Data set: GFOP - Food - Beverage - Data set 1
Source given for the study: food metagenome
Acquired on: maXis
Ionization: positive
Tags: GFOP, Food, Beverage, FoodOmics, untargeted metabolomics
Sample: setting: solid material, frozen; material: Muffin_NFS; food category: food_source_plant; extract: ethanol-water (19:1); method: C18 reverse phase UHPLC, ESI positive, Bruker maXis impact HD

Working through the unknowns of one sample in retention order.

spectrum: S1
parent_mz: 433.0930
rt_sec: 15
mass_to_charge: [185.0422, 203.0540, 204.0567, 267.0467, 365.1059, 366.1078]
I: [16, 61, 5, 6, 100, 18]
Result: Candidate ion formulas, none certain: C19H22NaO8S+ (score 0.28, explains 93%). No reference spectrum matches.

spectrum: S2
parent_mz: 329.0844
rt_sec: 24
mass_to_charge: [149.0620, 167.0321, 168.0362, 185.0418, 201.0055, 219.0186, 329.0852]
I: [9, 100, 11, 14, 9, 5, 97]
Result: Tentative composition C12H18NaO9+. This ion alone may not settle the call. (p = 0.74).
Assigned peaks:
329.0852 precursor
185.0418 C6H10NaO5+
167.0321 C6H8NaO4+

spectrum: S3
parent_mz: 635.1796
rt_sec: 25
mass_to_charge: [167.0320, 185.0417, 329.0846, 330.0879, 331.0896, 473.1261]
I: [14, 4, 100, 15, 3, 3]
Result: Tentative composition C24H36NaO18+. (p = 0.66).
Assigned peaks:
329.0846 C12H18NaO9+
167.0320 C6H8NaO4+

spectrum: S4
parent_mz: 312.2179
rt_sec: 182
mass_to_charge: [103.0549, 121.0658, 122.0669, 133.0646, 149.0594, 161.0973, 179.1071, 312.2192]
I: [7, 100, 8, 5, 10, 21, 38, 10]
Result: Tentative composition C17H30NO4+. (p = 0.66).
Assigned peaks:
312.2192 precursor
179.1071 C11H15O2+
161.0973 C11H13O+
149.0594 C9H9O2+
133.0646 C9H9O+
121.0658 C8H9O+
103.0549 C8H7+

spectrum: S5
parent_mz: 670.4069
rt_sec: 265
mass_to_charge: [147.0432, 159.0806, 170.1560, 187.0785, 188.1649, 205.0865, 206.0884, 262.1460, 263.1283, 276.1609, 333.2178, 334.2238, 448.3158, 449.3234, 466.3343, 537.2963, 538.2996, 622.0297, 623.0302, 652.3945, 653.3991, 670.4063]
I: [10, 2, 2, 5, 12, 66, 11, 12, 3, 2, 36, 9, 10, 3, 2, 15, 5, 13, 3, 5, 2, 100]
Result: Tentative composition C37H56N3O8+. (p = 0.59).
Assigned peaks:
670.4063 precursor
537.2963 C31H41N2O6+
333.2178 C19H29N2O3+
263.1283 C15H19O4+
205.0865 C12H13O3+
188.1649 C10H22NO2+
147.0432 C7H5N3O+•

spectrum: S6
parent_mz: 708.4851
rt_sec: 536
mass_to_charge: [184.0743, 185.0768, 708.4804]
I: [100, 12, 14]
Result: Ion formula C36H71NO10P+; adduct and structure open. Class: Glycerophospholipids. (p = 0.98).
Assigned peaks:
708.4804 precursor
184.0743 C5H15NO4P+

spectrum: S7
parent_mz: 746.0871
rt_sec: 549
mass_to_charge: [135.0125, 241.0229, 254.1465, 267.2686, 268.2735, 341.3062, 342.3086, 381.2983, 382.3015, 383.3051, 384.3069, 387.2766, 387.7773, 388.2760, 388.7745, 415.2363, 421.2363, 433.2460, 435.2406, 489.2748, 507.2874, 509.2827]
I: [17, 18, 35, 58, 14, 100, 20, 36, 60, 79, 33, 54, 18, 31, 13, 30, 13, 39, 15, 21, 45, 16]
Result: No confident formula. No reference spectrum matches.

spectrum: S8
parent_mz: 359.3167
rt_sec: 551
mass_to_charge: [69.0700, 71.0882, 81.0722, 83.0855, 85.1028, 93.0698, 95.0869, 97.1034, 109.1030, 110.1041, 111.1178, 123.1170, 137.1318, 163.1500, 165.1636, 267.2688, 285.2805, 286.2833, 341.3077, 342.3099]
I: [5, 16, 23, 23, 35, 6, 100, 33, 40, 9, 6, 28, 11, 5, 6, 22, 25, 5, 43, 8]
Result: Tentative composition C21H43O4+. This ion alone may not settle the call. (p = 0.79).
Assigned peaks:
341.3077 C21H41O3+
285.2805 C18H37O2+
267.2688 C18H35O+
165.1636 C12H21+
123.1170 C9H15+
111.1178 C8H15+
95.0869 C7H11+
93.0698 C7H9+
83.0855 C6H11+
69.0700 C5H9+

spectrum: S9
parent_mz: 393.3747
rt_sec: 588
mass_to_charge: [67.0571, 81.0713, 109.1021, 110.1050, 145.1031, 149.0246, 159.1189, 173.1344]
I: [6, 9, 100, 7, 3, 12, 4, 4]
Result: Small ions: 109.1021 C8H13+. Candidate ion formulas, none certain: C26H49O2+ (score 0.38, explains 38%). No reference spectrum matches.

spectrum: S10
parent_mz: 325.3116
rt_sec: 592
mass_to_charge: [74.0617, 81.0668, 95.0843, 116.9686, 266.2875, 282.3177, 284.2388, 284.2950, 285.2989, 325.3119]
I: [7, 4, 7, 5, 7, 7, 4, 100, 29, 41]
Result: Tentative composition C21H41O2+. This ion alone may not settle the call. Some main peaks are unassigned, so the spectrum may be mixed.

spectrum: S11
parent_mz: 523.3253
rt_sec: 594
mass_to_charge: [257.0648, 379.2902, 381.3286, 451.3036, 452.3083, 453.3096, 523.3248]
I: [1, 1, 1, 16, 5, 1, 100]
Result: C27H48NaO8+; most likely C27H48O8 as [M+Na]+. No structure assigned. (p = 0.77).
Assigned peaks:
523.3248 precursor
451.3036 C24H44NaO6+
257.0648 C9H14NaO7+

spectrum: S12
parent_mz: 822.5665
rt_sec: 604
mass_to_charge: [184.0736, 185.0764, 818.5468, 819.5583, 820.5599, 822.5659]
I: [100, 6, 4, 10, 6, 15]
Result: Tentative composition C46H81NO9P+. This ion alone may not settle the call. (p = 0.57).
Assigned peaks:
184.0736 C5H15NO4P+

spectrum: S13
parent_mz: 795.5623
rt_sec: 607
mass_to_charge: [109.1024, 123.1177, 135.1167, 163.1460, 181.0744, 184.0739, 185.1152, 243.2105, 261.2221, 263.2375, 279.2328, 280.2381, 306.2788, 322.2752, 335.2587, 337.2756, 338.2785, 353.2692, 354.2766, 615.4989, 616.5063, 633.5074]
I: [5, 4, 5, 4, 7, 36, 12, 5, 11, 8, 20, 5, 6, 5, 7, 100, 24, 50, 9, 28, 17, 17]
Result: Mass differences fit C6H12O6 to 615.4989. Small ions: 135.1167 C10H15+. No confident formula. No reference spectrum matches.

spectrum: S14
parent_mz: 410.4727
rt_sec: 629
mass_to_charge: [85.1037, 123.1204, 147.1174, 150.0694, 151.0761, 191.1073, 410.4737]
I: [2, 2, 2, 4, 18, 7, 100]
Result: Small ions: 151.0761 C9H11O2+, 147.1174 C11H15+. No confident formula. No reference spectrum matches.

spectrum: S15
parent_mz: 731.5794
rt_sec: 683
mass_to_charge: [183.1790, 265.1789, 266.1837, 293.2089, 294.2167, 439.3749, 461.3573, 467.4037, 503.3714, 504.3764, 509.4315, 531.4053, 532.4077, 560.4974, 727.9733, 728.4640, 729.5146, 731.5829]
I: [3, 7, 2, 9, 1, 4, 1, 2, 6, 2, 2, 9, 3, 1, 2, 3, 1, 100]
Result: Tentative composition C43H80NaO7+.
Assigned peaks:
731.5829 precursor
560.4974 C40H64O+•
531.4053 C31H56NaO5+
503.3714 C29H52NaO5+
293.2089 C16H30NaO3+
265.1789 C14H26NaO3+
